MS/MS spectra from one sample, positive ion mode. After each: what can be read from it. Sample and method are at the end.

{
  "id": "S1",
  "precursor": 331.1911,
  "ms2": {"149.0609": [16, "C9H9O2+"], "173.0607": [18, "C11H9O2+"], "191.1087": 36, "197.0952": 30, "211.1124": [15, "C15H15O+"], "215.1068": [100, "C14H15O2+"], "216.1114": 15, "217.1210": 17, "225.1280": [25, "C16H17O+"], "243.1370": 32, "267.1744": [50, "C19H23O+"], "268.1767": 12, "285.1850": [81, "C19H25O2+"], "286.1911": 13}
}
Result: [M+H]+ of C20H26O4; best candidate, uncertain: Carnosol, CC(C)c1cc2c(c(O)c1O)C13CCCC(C)(C)C1CC2OC3=O. Confidence 0.62. RT 5.3 min.
Possible structures for C20H26O4 [M+H]+ (probability): Carnosol, CC(C)c1cc2c(c(O)c1O)C13CCCC(C)(C)C1CC2OC3=O, p=0.62; CC(C)c1cc2c(c(O)c1O)C1C3CCC(C)(C)C1CC2OC3=O, p=0.05; CC(C)c1cc(O)c2c(c1O)C1CC3C(C)(C)CCCC23C(=O)O1, p=0.04; CC(C)C1=CC(=O)C2=C(CCC3C(C)(C)CCCC23C(=O)O)C1=O, p=0.03; not listed, p=0.26

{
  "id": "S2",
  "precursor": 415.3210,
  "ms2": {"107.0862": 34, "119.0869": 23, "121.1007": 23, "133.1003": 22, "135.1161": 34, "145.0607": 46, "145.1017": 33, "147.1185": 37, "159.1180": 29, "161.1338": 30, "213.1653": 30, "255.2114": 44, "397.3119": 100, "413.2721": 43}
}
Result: Composition C27H43O3+; not identified further. A better scan would help confirm this. RT 5.3 min.

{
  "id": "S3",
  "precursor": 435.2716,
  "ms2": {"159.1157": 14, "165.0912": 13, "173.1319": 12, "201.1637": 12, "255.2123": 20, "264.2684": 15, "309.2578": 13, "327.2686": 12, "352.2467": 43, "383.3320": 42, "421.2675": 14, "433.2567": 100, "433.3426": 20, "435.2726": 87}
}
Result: Tentative composition C23H40NaO6+. A better scan would help confirm this. RT 5.3 min.

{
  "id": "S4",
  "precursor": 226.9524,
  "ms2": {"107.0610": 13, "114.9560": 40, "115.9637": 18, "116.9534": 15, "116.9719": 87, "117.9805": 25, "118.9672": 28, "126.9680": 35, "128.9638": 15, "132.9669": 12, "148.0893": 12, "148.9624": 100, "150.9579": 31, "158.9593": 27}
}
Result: Reads as inorganic or metal-containing ion. Confidence 0.80. RT 8.7 min.

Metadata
Organism: Homo sapiens
Instrument: maXis
Sample: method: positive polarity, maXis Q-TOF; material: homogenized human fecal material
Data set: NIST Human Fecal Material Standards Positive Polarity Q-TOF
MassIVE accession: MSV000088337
